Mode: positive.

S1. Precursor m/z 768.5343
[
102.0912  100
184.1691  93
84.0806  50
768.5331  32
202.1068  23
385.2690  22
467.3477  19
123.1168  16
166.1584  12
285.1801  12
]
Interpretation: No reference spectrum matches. No confident formula. Fragments with one fitting formula: 166.1584 C11H20N+, 123.1168 C9H15+, 102.0912 C5H12NO+, 84.0806 C5H10N+. Possible markers: 84.0806 (lysine or pipecolate immonium). Eluted at 2.5 min.

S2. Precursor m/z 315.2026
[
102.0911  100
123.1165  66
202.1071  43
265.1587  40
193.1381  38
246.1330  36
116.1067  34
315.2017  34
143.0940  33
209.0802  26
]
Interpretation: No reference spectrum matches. No confident formula. Fragments with one fitting formula: 123.1165 C9H15+, 116.1067 C6H14NO+, 102.0911 C5H12NO+. Eluted at 2.5 min.

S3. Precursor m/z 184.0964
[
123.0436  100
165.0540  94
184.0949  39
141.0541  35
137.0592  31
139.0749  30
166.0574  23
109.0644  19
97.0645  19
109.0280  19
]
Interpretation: Ion C9H14NO3+, likely [M+NH4]+ of C9H10O3; structure open. Confidence 0.89. Eluted at 2.6 min.
Annotated peaks: 184.0949: C9H14NO3+ precursor; 141.0541: C7H9O3+ loss of C2H5N; 139.0749: C8H11O2+ loss of CH3NO; 137.0592: C8H9O2+ loss of CH5NO; 123.0436: C7H7O2+ loss of C2H7NO; 109.0644: C7H9O+ loss of C2H5NO2; 109.0280: C6H5O2+ loss of C3H9NO; 97.0645: C6H9O+ loss of C3H5NO2

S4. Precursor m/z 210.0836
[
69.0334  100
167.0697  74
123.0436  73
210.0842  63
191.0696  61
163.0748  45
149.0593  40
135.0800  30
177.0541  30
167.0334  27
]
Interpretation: Ion C11H13O4+, likely [M+H]+ of C11H12O4; structure open. The selected precursor is its M+1 isotope peak. Confidence 0.86. Eluted at 2.6 min.

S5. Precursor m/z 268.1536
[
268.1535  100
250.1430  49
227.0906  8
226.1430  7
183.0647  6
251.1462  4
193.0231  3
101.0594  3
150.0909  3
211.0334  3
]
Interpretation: Best ion formula, uncertain: C14H22NO4+. Confidence 0.81. Eluted at 2.6 min.
Annotated peaks: 268.1535: C14H22NO4+ precursor; 250.1430: C14H20NO3+ loss of H2O; 226.1430: C12H20NO3+ loss of C2H2O; 183.0647: C9H11O4+ loss of C5H11N; 150.0909: C9H12NO+; 101.0594: C5H9O2+

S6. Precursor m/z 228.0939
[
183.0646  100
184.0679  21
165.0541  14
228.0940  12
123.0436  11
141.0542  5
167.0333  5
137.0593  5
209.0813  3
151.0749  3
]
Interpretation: Ion C11H15O5+, likely [M+H]+ of C11H14O5; structure open. The selected precursor is its M+1 isotope peak. Confidence 0.92. Eluted at 2.6 min.

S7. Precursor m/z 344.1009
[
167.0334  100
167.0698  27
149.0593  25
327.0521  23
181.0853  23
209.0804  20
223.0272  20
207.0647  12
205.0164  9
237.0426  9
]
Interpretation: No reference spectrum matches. No confident formula. Eluted at 2.6 min.

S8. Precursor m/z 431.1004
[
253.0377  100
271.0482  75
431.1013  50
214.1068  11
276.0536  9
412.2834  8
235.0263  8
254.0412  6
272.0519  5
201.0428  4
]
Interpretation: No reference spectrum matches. Ranked ion formulas (unconfirmed): C19H19N4O6S+ (87% of fragment height). Eluted at 2.7 min.

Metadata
Sample origin: Alternaria
MS platform: Q Exactive
Run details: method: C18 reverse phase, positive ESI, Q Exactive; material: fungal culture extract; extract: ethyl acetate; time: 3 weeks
Study: Chemical and Genetic Fungal Diversity
Repository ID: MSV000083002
